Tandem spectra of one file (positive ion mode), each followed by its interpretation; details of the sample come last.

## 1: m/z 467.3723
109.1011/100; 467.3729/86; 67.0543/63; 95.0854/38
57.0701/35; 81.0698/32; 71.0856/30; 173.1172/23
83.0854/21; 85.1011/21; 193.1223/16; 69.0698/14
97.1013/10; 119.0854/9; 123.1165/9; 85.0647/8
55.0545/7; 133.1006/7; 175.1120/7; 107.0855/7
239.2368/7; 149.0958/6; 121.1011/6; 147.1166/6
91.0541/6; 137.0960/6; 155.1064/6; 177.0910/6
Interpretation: Ion formula probably C28H51O5+. tR 547 s.
Peak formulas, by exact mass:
- 55.0545 = C4H7+
- 57.0701 = C4H9+
- 67.0543 = C5H7+
- 69.0698 = C5H9+
- 71.0856 = C5H11+
- 81.0698 = C6H9+
- 83.0854 = C6H11+
- 85.0647 = C5H9O+
- 85.1011 = C6H13+
- 91.0541 = C7H7+
- 95.0854 = C7H11+
- 97.1013 = C7H13+
- 107.0855 = C8H11+
- 109.1011 = C8H13+
- 119.0854 = C9H11+
- 123.1165 = C9H15+
- 133.1006 = C10H13+
- 137.0960 = C9H13O+
- 147.1166 = C11H15+
- 149.0958 = C10H13O+
- 155.1064 = C9H15O2+
- 173.1172 = C9H17O3+
- 175.1120 = C12H15O+
- 177.0910 = C11H13O2+
- 193.1223 = C12H17O2+
- 239.2368 = C16H31O+
- 467.3729 = C28H51O5+ (precursor)

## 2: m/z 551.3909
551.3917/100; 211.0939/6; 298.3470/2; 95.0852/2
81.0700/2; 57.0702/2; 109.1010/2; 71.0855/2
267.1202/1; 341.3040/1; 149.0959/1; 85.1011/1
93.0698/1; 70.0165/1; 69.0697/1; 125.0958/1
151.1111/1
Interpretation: Ion formula probably C30H56NaO7+. tR 547 s.
Peak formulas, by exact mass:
- 57.0702 = C4H9+
- 69.0697 = C5H9+
- 71.0855 = C5H11+
- 81.0700 = C6H9+
- 85.1011 = C6H13+
- 93.0698 = C7H9+
- 95.0852 = C7H11+
- 109.1010 = C8H13+
- 149.0959 = C10H13O+
- 151.1111 = C10H15O+
- 211.0939 = C9H16NaO4+
- 267.1202 = C12H20NaO5+
- 341.3040 = C21H41O3+
- 551.3917 = C30H56NaO7+ (precursor)

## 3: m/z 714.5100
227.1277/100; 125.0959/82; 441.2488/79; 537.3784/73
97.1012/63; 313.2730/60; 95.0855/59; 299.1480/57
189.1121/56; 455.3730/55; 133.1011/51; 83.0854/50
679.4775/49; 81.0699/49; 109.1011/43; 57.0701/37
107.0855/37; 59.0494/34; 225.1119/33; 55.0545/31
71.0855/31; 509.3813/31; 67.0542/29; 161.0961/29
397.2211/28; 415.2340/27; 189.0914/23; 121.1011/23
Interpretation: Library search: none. No confident formula. By mass alone: 133.1011 C10H13+, 109.1011 C8H13+, 107.0855 C8H11+, 97.1012 C7H13+, 95.0855 C7H11+, 83.0854 C6H11+, 81.0699 C6H9+, 71.0855 C5H11+, 67.0542 C5H7+, 59.0494 C3H7O+, 57.0701 C4H9+, 55.0545 C4H7+. tR 548 s.

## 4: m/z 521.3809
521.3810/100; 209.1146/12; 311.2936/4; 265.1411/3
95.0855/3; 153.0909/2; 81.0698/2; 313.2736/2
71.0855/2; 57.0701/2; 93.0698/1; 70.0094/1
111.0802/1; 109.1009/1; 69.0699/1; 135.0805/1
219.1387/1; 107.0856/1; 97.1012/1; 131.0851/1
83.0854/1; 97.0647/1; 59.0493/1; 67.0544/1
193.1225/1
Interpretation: Ion formula probably C29H54NaO6+. tR 548 s.
Peak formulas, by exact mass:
- 57.0701 = C4H9+
- 59.0493 = C3H7O+
- 67.0544 = C5H7+
- 69.0699 = C5H9+
- 71.0855 = C5H11+
- 81.0698 = C6H9+
- 83.0854 = C6H11+
- 93.0698 = C7H9+
- 95.0855 = C7H11+
- 97.0647 = C6H9O+
- 97.1012 = C7H13+
- 107.0856 = C8H11+
- 109.1009 = C8H13+
- 111.0802 = C7H11O+
- 131.0851 = C10H11+
- 135.0805 = C9H11O+
- 153.0909 = C9H13O2+
- 193.1225 = C12H17O2+
- 209.1146 = C10H18NaO3+
- 219.1387 = C14H19O2+
- 265.1411 = C13H22NaO4+
- 311.2936 = C20H39O2+
- 313.2736 = C19H37O3+
- 521.3810 = C29H54NaO6+ (precursor)

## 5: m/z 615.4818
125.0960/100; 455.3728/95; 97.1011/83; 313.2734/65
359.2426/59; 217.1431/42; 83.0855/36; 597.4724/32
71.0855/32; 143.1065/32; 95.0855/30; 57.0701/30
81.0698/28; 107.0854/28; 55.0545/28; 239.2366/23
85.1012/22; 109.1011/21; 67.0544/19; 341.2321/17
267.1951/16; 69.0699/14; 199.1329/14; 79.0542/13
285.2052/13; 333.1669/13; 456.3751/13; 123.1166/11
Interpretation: Ion formula probably C35H67O8+. tR 553 s.
Peak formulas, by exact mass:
- 55.0545 = C4H7+
- 57.0701 = C4H9+
- 67.0544 = C5H7+
- 69.0699 = C5H9+
- 71.0855 = C5H11+
- 79.0542 = C6H7+
- 81.0698 = C6H9+
- 83.0855 = C6H11+
- 85.1012 = C6H13+
- 95.0855 = C7H11+
- 97.1011 = C7H13+
- 107.0854 = C8H11+
- 109.1011 = C8H13+
- 123.1166 = C9H15+
- 143.1065 = C8H15O2+
- 199.1329 = C11H19O3+
- 217.1431 = C11H21O4+
- 239.2366 = C16H31O+
- 267.1951 = C16H27O3+
- 285.2052 = C16H29O4+
- 313.2734 = C19H37O3+
- 341.2321 = C19H33O5+
- 359.2426 = C19H35O6+
- 455.3728 = C27H51O5+ (loss of C8H16O3)
- 597.4724 = C35H65O7+ (loss of H2O)

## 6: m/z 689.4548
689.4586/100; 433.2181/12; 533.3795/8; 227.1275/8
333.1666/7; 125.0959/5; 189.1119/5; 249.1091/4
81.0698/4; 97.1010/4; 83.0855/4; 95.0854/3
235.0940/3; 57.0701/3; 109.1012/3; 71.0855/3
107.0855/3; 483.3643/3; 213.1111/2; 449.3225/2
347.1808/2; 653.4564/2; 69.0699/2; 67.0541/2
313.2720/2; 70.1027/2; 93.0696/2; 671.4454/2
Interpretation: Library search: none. No confident formula. Losses from the precursor: H2O to 671.4454. By mass alone: 109.1012 C8H13+, 107.0855 C8H11+, 97.1010 C7H13+, 95.0854 C7H11+, 93.0696 C7H9+, 83.0855 C6H11+, 81.0698 C6H9+, 71.0855 C5H11+, 69.0699 C5H9+, 67.0541 C5H7+, 57.0701 C4H9+. tR 555 s.

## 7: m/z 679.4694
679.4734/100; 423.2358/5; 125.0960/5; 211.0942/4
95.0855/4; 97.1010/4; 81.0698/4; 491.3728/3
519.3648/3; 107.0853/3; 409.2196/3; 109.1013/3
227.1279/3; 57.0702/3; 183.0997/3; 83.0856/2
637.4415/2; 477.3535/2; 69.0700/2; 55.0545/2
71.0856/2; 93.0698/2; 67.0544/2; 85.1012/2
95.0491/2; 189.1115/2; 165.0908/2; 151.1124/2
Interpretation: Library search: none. No confident formula. By mass alone: 109.1013 C8H13+, 107.0853 C8H11+, 97.1010 C7H13+, 95.0855 C7H11+, 95.0491 C6H7O+, 93.0698 C7H9+, 85.1012 C6H13+, 83.0856 C6H11+, 81.0698 C6H9+, 71.0856 C5H11+, 69.0700 C5H9+, 67.0544 C5H7+, 57.0702 C4H9+, 55.0545 C4H7+. tR 557 s.

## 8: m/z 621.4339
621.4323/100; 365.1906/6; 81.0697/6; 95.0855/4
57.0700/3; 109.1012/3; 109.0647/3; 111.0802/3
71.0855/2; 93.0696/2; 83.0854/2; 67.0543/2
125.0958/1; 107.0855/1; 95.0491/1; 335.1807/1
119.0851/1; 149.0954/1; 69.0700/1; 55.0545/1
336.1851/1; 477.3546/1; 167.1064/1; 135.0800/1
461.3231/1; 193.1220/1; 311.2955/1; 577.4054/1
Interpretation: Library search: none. No confident formula. By mass alone: 135.0800 C9H11O+, 119.0851 C9H11+, 111.0802 C7H11O+, 109.1012 C8H13+, 109.0647 C7H9O+, 107.0855 C8H11+, 95.0855 C7H11+, 95.0491 C6H7O+, 93.0696 C7H9+, 83.0854 C6H11+, 81.0697 C6H9+, 71.0855 C5H11+, 69.0700 C5H9+, 67.0543 C5H7+, 57.0700 C4H9+, 55.0545 C4H7+. tR 558 s.

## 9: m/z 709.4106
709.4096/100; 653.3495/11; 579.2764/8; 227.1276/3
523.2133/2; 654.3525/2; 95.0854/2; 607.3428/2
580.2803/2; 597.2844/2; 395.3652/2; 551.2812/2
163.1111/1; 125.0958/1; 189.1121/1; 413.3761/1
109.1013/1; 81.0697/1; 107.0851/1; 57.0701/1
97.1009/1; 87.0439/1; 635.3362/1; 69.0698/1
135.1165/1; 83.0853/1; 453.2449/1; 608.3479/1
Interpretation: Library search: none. Tentative formulas, best first: C33H61N2O14+ (score 0.16, explains 86%). Losses from the precursor: C4H8 to 653.3495. By mass alone: 135.1165 C10H15+, 109.1013 C8H13+, 107.0851 C8H11+, 97.1009 C7H13+, 95.0854 C7H11+, 87.0439 C4H7O2+, 83.0853 C6H11+, 81.0697 C6H9+, 69.0698 C5H9+, 57.0701 C4H9+. tR 558 s.

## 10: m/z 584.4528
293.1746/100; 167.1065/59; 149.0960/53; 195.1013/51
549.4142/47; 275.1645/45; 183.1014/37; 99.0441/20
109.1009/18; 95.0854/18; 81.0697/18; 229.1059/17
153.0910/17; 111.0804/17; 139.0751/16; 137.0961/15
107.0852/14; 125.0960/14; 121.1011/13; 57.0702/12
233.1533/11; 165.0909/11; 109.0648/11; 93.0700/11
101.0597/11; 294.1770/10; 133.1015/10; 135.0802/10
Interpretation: Ion formula probably C33H62NO7+. tR 558 s.
Peak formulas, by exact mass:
- 57.0702 = C4H9+
- 81.0697 = C6H9+
- 93.0700 = C7H9+
- 95.0854 = C7H11+
- 99.0441 = C5H7O2+
- 101.0597 = C5H9O2+
- 107.0852 = C8H11+
- 109.0648 = C7H9O+
- 109.1009 = C8H13+
- 111.0804 = C7H11O+
- 133.1015 = C10H13+
- 135.0802 = C9H11O+
- 137.0961 = C9H13O+
- 139.0751 = C8H11O2+
- 149.0960 = C10H13O+
- 153.0910 = C9H13O2+
- 165.0909 = C10H13O2+
- 167.1065 = C10H15O2+
- 183.1014 = C10H15O3+
- 195.1013 = C11H15O3+
- 229.1059 = C11H17O5+
- 233.1533 = C15H21O2+
- 275.1645 = C17H23O3+
- 293.1746 = C17H25O4+
- 549.4142 = C33H57O6+ (loss of H2O + NH3)

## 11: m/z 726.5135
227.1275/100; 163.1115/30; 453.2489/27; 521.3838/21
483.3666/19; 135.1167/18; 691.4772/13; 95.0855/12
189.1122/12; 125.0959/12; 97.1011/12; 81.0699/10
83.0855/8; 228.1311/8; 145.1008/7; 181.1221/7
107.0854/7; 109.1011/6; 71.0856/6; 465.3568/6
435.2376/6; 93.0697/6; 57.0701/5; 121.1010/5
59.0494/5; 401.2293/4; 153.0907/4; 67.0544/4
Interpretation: Ion C40H72NO10+, likely [M+NH4]+ of C40H68O10; structure open. tR 559 s.
Peak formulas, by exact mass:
- 57.0701 = C4H9+
- 59.0494 = C3H7O+
- 67.0544 = C5H7+
- 71.0856 = C5H11+
- 81.0699 = C6H9+
- 83.0855 = C6H11+
- 93.0697 = C7H9+
- 95.0855 = C7H11+
- 97.1011 = C7H13+
- 107.0854 = C8H11+
- 109.1011 = C8H13+
- 135.1167 = C10H15+
- 145.1008 = C11H13+
- 153.0907 = C9H13O2+
- 163.1115 = C11H15O+
- 181.1221 = C11H17O2+
- 189.1122 = C9H17O4+
- 227.1275 = C12H19O4+
- 453.2489 = C24H37O8+
- 465.3568 = C28H49O5+
- 483.3666 = C28H51O6+
- 521.3838 = C31H53O6+
- 691.4772 = C40H67O9+ (loss of H2O + NH3)

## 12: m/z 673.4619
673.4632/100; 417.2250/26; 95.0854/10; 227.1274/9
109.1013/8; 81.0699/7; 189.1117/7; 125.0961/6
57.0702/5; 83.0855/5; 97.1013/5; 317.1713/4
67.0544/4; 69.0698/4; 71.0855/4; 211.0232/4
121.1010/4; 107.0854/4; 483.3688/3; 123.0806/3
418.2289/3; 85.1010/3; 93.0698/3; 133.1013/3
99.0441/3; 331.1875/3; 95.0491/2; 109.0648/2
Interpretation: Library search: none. No confident formula. By mass alone: 133.1013 C10H13+, 109.1013 C8H13+, 109.0648 C7H9O+, 107.0854 C8H11+, 99.0441 C5H7O2+, 97.1013 C7H13+, 95.0854 C7H11+, 95.0491 C6H7O+, 93.0698 C7H9+, 85.1010 C6H13+, 83.0855 C6H11+, 81.0699 C6H9+, 71.0855 C5H11+, 69.0698 C5H9+, 67.0544 C5H7+, 57.0702 C4H9+. tR 560 s.

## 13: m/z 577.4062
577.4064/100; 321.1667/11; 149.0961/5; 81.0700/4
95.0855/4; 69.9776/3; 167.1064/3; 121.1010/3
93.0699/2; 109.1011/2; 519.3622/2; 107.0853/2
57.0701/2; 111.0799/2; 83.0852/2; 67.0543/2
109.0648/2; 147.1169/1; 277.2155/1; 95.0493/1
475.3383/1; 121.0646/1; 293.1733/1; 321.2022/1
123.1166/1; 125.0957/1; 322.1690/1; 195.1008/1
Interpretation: Ion formula probably C32H58NaO7+. tR 560 s.
Peak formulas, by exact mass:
- 57.0701 = C4H9+
- 67.0543 = C5H7+
- 81.0700 = C6H9+
- 83.0852 = C6H11+
- 93.0699 = C7H9+
- 95.0493 = C6H7O+
- 95.0855 = C7H11+
- 107.0853 = C8H11+
- 109.0648 = C7H9O+
- 109.1011 = C8H13+
- 111.0799 = C7H11O+
- 121.0646 = C8H9O+
- 123.1166 = C9H15+
- 147.1169 = C11H15+
- 149.0961 = C10H13O+
- 167.1064 = C10H15O2+
- 195.1008 = C11H15O3+
- 277.2155 = C18H29O2+
- 321.1667 = C16H26NaO5+
- 321.2022 = C17H30NaO4+
- 475.3383 = C27H48NaO5+ (loss of C5H10O2)
- 577.4064 = C32H58NaO7+ (precursor)

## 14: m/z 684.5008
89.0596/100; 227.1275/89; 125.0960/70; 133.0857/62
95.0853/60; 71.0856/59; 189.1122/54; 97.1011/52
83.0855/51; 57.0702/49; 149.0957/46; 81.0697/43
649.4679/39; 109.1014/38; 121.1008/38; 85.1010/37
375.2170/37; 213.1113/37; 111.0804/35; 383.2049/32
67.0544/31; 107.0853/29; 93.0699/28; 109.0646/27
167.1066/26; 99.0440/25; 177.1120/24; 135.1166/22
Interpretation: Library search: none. No confident formula. By mass alone: 149.0957 C10H13O+, 135.1166 C10H15+, 133.0857 C6H13O3+, 111.0804 C7H11O+, 109.1014 C8H13+, 109.0646 C7H9O+, 107.0853 C8H11+, 99.0440 C5H7O2+, 97.1011 C7H13+, 95.0853 C7H11+, 93.0699 C7H9+, 89.0596 C4H9O2+, 85.1010 C6H13+, 83.0855 C6H11+, 81.0697 C6H9+, 71.0856 C5H11+, 67.0544 C5H7+, 57.0702 C4H9+. Often a marker: 133.0857 (polyethylene glycol unit), 89.0596 (polyethylene glycol unit); isomers are possible. tR 561 s.

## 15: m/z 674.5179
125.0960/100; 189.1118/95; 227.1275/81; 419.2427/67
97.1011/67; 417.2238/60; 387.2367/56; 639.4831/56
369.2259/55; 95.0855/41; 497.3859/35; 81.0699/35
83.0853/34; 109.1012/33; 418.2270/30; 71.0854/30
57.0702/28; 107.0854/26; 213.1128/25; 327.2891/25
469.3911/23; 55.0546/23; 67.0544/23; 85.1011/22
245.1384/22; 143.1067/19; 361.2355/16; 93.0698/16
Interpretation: Ion formula probably C37H72NO9+. tR 561 s.
Peak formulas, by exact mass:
- 55.0546 = C4H7+
- 57.0702 = C4H9+
- 67.0544 = C5H7+
- 71.0854 = C5H11+
- 81.0699 = C6H9+
- 83.0853 = C6H11+
- 85.1011 = C6H13+
- 93.0698 = C7H9+
- 95.0855 = C7H11+
- 97.1011 = C7H13+
- 107.0854 = C8H11+
- 109.1012 = C8H13+
- 143.1067 = C8H15O2+
- 189.1118 = C9H17O4+
- 213.1128 = C11H17O4+
- 227.1275 = C12H19O4+
- 245.1384 = C12H21O5+
- 327.2891 = C20H39O3+
- 369.2259 = C20H33O6+
- 387.2367 = C20H35O7+
- 639.4831 = C37H67O8+ (loss of H2O + NH3)

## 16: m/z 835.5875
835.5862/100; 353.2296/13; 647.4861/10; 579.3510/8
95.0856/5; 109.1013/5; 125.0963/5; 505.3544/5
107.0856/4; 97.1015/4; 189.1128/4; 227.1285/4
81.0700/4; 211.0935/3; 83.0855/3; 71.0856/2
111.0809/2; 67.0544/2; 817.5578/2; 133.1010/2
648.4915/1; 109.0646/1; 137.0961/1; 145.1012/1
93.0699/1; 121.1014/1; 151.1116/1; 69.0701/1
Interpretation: Ion formula probably C46H84NaO11+. Another ion of the same compound would help confirm this. tR 562 s.
Peak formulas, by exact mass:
- 67.0544 = C5H7+
- 69.0701 = C5H9+
- 71.0856 = C5H11+
- 81.0700 = C6H9+
- 83.0855 = C6H11+
- 93.0699 = C7H9+
- 95.0856 = C7H11+
- 97.1015 = C7H13+
- 107.0856 = C8H11+
- 109.0646 = C7H9O+
- 109.1013 = C8H13+
- 111.0809 = C7H11O+
- 133.1010 = C10H13+
- 137.0961 = C9H13O+
- 145.1012 = C11H13+
- 151.1116 = C10H15O+
- 189.1128 = C9H17O4+
- 211.0935 = C9H16NaO4+
- 227.1285 = C12H19O4+
- 353.2296 = C18H34NaO5+
- 579.3510 = C30H52NaO9+
- 835.5862 = C46H84NaO11+ (precursor)

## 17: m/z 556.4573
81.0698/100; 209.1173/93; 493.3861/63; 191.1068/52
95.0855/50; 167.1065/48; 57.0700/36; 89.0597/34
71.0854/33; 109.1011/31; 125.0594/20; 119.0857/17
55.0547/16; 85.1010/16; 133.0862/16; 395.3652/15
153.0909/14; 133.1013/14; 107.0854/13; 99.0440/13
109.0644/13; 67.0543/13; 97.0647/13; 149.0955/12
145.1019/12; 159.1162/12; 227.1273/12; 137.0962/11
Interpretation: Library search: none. No confident formula. By mass alone: 159.1162 C12H15+, 153.0909 C9H13O2+, 137.0962 C9H13O+, 133.1013 C10H13+, 133.0862 C6H13O3+, 125.0594 C7H9O2+, 119.0857 C9H11+, 109.1011 C8H13+, 109.0644 C7H9O+, 107.0854 C8H11+, 99.0440 C5H7O2+, 97.0647 C6H9O+, 95.0855 C7H11+, 89.0597 C4H9O2+, 85.1010 C6H13+, 81.0698 C6H9+, 71.0854 C5H11+, 67.0543 C5H7+, 57.0700 C4H9+, 55.0547 C4H7+. Often a marker: 133.0862 (polyethylene glycol unit), 89.0597 (polyethylene glycol unit); isomers are possible. tR 564 s.

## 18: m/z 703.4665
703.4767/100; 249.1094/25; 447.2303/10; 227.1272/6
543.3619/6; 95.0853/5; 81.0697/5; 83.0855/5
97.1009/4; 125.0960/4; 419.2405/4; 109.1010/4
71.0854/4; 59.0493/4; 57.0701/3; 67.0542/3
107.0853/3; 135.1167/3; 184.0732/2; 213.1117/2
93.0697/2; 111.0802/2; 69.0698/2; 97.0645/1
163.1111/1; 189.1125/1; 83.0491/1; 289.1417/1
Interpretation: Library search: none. No confident formula. By mass alone: 135.1167 C10H15+, 111.0802 C7H11O+, 109.1010 C8H13+, 107.0853 C8H11+, 97.1009 C7H13+, 97.0645 C6H9O+, 95.0853 C7H11+, 93.0697 C7H9+, 83.0855 C6H11+, 83.0491 C5H7O+, 81.0697 C6H9+, 71.0854 C5H11+, 69.0698 C5H9+, 67.0542 C5H7+, 59.0493 C3H7O+, 57.0701 C4H9+. tR 565 s.

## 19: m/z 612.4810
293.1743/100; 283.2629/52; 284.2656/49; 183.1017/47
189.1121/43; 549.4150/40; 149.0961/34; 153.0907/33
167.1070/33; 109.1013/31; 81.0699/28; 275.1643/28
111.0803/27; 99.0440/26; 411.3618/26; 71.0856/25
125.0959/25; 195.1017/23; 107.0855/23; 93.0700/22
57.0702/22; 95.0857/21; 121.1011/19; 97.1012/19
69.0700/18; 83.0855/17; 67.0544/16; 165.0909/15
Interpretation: Ion C35H66NO7+, likely [M+NH4]+ of C35H62O7; structure open. tR 568 s.
Peak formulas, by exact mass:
- 57.0702 = C4H9+
- 67.0544 = C5H7+
- 69.0700 = C5H9+
- 71.0856 = C5H11+
- 81.0699 = C6H9+
- 83.0855 = C6H11+
- 93.0700 = C7H9+
- 95.0857 = C7H11+
- 97.1012 = C7H13+
- 99.0440 = C5H7O2+
- 107.0855 = C8H11+
- 109.1013 = C8H13+
- 111.0803 = C7H11O+
- 149.0961 = C10H13O+
- 153.0907 = C9H13O2+
- 165.0909 = C10H13O2+
- 167.1070 = C10H15O2+
- 183.1017 = C10H15O3+
- 189.1121 = C9H17O4+
- 195.1017 = C11H15O3+
- 275.1643 = C17H23O3+
- 283.2629 = C18H35O2+
- 293.1743 = C17H25O4+
- 549.4150 = C33H57O6+ (loss of C2H9NO)

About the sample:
Source given for the study: built environment
Instrument: Q Exactive
This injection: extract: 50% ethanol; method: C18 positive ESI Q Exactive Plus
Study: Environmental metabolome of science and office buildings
